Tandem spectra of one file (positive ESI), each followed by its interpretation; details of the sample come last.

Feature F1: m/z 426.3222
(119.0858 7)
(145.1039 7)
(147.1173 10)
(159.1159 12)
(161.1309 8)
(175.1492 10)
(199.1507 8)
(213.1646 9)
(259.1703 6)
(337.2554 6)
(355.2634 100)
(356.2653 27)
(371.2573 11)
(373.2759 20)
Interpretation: [M+NH4]+ of C24H40O5; best candidate, uncertain: Muricholic acid, CC(CCC(=O)O)C1CCC2C3C(O)C(O)C4CC(O)CCC4(C)C3CCC12C. Likely class: Steroids and steroid derivatives. RT = 5.7 min.
Assigned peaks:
  119.0858 = C9H11+
  147.1173 = C11H15+
  175.1492 = C13H19+
  199.1507 = C15H19+
  213.1646 = C16H21+
  337.2554 = C24H33O+ loss of H11NO4
  355.2634 = C24H35O2+ loss of H9NO3
  373.2759 = C24H37O3+ loss of 2 H2O + NH3
Candidates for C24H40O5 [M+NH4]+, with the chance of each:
  Muricholic acid, CC(CCC(=O)O)C1CCC2C3C(O)C(O)C4CC(O)CCC4(C)C3CCC12C, p=0.70
  CC(CCC(=O)O)C1CCC2C3C(O)CC4CC(O)CCC4(C)C3C(O)CC12C, p=0.05
  other, p=0.25

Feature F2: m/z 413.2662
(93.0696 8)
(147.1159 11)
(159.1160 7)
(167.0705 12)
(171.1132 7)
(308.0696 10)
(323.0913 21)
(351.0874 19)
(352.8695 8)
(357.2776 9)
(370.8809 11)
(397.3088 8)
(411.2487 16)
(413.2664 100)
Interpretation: Composition C24H38NaO4+; not identified further. A better scan would help confirm this. RT = 5.9 min

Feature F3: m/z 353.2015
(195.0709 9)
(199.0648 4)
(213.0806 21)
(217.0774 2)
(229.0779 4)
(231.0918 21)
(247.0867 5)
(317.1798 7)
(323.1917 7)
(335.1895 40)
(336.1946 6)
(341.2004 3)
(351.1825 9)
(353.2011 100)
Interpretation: Mass differences fit CH2O to 323.1917, 2 H2O to 317.1798. RT = 6.0 min

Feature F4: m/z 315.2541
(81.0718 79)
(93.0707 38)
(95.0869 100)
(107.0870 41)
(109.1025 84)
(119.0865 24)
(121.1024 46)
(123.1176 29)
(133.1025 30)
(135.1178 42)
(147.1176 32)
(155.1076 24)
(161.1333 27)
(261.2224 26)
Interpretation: Ion C18H35O4+, likely [M+H]+ of C18H34O4; structure open. RT = 6.0 min.
Assigned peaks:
  93.0707 = C7H9+
  95.0869 = C7H11+
  107.0870 = C8H11+
  109.1025 = C8H13+
  119.0865 = C9H11+
  121.1024 = C9H13+
  123.1176 = C9H15+
  133.1025 = C10H13+
  135.1178 = C10H15+
  147.1176 = C11H15+
  155.1076 = C9H15O2+
  161.1333 = C12H17+
  261.2224 = C18H29O+ loss of 3 H2O
Candidates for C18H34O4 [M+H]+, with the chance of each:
  18-hydroxy-(9,10)-epoxy-octadecanoate, O=C(O)CCCCCCCC1OC1CCCCCCCCO, p=0.11
  other, p=0.89

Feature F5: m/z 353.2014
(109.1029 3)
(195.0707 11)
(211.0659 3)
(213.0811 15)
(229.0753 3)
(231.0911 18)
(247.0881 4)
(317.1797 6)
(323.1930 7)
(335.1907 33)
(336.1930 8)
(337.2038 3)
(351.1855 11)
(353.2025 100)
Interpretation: Mass differences fit H2O to 335.1907, CH2O to 323.1930, 2 H2O to 317.1797. Small ions: 109.1029 C8H13+. Ranked ion formulas (unconfirmed): C17H29N4O2S+ (73% of fragment height). RT = 6.0 min

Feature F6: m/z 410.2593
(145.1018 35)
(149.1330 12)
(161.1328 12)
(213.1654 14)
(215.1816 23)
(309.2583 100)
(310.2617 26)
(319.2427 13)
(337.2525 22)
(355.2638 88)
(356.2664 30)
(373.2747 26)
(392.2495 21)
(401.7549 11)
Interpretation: Mass differences fit H2O to 392.2495. Small ions: 145.1018 C11H13+. RT = 6.1 min

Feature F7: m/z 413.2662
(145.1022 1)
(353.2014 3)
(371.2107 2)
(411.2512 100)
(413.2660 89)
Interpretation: Tentative composition C24H38NaO4+. RT = 6.1 min

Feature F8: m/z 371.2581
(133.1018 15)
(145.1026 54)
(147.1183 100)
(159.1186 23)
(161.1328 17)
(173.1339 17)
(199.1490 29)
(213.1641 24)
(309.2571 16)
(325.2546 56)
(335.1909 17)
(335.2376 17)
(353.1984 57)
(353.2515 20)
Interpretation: Composition C24H35O3+; not identified further. Likely class: Steroids and steroid derivatives. A better scan would help confirm this. RT = 6.1 min.
Assigned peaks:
  133.1018 = C10H13+
  145.1026 = C11H13+
  147.1183 = C11H15+
  159.1186 = C12H15+
  161.1328 = C12H17+
  173.1339 = C13H17+
  199.1490 = C15H19+
  213.1641 = C16H21+
  325.2546 = C23H33O+ loss of CH2O2
  335.2376 = C24H31O+ loss of 2 H2O
  353.2515 = C24H33O2+ loss of H2O
Candidates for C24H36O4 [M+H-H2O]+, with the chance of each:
  3,12-Diketocholanic acid, CC(CCC(=O)O)C1CCC2C3CCC4CC(=O)CCC4(C)C3CC(=O)C12C, p=0.38
  other, p=0.62

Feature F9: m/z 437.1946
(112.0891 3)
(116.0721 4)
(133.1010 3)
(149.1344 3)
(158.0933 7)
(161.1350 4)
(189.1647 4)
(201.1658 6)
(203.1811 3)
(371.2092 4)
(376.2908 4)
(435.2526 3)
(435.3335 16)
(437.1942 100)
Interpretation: Tentative composition C24H30NaO6+. A better scan would help confirm this. RT = 6.2 min

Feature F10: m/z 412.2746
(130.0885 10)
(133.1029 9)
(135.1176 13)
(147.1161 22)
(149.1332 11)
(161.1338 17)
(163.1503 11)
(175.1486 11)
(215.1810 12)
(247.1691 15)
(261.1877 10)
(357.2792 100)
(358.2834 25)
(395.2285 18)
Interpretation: Small ions: 163.1503 C12H19+, 161.1338 C12H17+, 149.1332 C11H17+, 135.1176 C10H15+, 133.1029 C10H13+. RT = 6.4 min

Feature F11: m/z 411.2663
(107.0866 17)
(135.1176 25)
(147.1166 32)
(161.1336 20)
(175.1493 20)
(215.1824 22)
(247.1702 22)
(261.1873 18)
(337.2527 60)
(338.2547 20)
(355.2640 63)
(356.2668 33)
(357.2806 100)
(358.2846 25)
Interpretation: Small ions: 161.1336 C12H17+, 135.1176 C10H15+, 107.0866 C8H11+. RT = 6.4 min

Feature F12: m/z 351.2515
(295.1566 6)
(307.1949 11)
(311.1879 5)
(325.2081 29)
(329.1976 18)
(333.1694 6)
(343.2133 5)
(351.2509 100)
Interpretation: Tentative composition C19H36NaO4+. Another ion of the same compound would help confirm this. RT = 6.8 min

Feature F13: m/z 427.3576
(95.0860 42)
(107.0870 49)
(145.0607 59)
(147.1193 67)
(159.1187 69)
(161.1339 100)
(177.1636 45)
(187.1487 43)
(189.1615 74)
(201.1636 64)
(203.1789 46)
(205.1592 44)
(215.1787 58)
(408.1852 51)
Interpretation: Composition C29H47O2+; not identified further. A better scan would help confirm this. RT = 7.0 min

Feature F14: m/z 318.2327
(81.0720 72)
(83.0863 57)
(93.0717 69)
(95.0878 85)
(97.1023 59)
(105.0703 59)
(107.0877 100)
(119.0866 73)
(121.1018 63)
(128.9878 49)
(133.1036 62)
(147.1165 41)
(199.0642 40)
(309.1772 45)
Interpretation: Small ions: 105.0703 C8H9+, 97.1023 C7H13+, 93.0717 C7H9+, 83.0863 C6H11+. RT = 7.0 min

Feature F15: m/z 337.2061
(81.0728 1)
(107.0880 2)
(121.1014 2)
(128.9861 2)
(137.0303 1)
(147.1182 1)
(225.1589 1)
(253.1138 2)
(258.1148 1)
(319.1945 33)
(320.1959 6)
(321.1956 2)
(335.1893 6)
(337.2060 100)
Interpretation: Ion C19H30ClN2O+, likely [M+H]+ of C19H29ClN2O; structure open. A better scan would help confirm this. RT = 7.1 min.
Assigned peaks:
  121.1014 = C9H13+
  128.9861 = C4H2ClN2O+
  253.1138 = C13H18ClN2O+ loss of C6H12
  319.1945 = C19H28ClN2+ loss of H2O
  337.2060 = C19H30ClN2O+ (precursor)
Candidates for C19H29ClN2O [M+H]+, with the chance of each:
  CN1CCN(CC(c2cccc(Cl)c2)C2(O)CCCCC2)CC1, p=0.37
  other, p=0.63

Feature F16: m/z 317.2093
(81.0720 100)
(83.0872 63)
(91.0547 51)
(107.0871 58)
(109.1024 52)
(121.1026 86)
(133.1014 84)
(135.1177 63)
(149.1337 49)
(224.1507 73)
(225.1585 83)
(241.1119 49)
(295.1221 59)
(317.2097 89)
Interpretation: Tentative composition C18H30NaO3+. A better scan would help confirm this. RT = 7.1 min.
Assigned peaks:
  83.0872 = C6H11+
  91.0547 = C7H7+
  107.0871 = C8H11+
  109.1024 = C8H13+
  121.1026 = C9H13+
  133.1014 = C10H13+
  135.1177 = C10H15+
  149.1337 = C11H17+
  317.2097 = C18H30NaO3+ (precursor)

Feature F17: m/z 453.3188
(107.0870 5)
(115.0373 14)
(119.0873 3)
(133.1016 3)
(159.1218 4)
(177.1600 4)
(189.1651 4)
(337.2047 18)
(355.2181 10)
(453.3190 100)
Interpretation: Composition C24H46NaO6+; not identified further. A better scan would help confirm this. RT = 7.2 min

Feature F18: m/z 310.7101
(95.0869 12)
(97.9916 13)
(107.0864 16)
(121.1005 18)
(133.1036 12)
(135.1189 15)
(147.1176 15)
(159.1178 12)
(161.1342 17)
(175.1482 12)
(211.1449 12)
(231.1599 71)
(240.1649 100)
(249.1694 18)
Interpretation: Small ions: 107.0864 C8H11+, 95.0869 C7H11+. RT = 7.6 min

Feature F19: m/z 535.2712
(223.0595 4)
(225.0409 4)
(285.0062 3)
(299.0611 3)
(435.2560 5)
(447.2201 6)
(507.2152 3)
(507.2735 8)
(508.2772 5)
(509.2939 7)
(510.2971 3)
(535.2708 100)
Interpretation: Likely siloxane background ion. A better scan would help confirm this. RT = 8.7 min

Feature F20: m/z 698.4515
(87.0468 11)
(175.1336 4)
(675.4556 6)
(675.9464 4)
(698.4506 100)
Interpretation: Likely siloxane background ion. A better scan would help confirm this. RT = 9.7 min

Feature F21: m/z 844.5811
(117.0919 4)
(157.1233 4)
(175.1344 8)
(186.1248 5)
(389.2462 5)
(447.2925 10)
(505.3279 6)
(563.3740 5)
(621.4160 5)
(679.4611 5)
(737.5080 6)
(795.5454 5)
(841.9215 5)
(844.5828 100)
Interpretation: Unassigned. RT = 10.3 min

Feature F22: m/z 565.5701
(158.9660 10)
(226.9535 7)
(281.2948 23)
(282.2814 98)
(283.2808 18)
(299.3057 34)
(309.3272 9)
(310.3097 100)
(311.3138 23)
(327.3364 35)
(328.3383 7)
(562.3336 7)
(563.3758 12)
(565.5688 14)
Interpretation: Composition C36H73N2O2+; not identified further. A better scan would help confirm this. RT = 10.4 min

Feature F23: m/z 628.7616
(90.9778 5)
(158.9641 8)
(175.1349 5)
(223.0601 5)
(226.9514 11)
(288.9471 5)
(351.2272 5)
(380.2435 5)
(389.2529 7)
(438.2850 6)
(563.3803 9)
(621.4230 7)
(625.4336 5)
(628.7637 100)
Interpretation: Likely inorganic or metal-containing ion. A better scan would help confirm this. RT = 10.9 min

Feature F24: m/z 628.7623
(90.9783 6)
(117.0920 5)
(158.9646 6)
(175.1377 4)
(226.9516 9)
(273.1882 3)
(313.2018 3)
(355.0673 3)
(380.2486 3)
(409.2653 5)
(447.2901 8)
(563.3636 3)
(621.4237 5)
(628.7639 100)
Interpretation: Likely inorganic or metal-containing ion. A better scan would help confirm this. RT = 10.9 min

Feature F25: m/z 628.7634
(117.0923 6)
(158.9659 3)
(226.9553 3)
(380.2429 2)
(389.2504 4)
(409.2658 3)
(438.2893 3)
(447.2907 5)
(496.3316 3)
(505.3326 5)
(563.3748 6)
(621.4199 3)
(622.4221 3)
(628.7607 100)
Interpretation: Likely inorganic or metal-containing ion. A better scan would help confirm this. RT = 11.0 min

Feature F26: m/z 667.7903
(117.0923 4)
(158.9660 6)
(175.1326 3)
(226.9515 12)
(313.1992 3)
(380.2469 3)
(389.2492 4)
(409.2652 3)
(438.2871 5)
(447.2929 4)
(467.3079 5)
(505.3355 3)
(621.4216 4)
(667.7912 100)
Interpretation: Likely inorganic or metal-containing ion. A better scan would help confirm this. RT = 11.5 min

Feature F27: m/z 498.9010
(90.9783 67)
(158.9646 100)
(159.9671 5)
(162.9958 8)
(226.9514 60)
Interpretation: Reads as salt cluster ion (C7H3O10F6Na6+). RT = 11.6 min

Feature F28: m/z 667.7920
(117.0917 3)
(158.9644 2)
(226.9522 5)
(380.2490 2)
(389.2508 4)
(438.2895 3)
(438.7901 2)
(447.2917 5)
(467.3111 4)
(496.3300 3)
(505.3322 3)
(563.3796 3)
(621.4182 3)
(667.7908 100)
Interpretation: Likely inorganic or metal-containing ion. A better scan would help confirm this. RT = 11.6 min

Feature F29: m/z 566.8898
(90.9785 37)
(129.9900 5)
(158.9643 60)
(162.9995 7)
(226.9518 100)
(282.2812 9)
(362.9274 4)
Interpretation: Likely inorganic or metal-containing ion. RT = 11.6 min

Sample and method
Species: Mus musculus
MS platform: maXis
Preparation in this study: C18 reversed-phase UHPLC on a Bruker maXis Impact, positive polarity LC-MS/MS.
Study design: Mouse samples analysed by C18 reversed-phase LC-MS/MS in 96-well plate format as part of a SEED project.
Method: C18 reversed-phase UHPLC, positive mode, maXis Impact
Dataset: SEED - select analysis files
MassIVE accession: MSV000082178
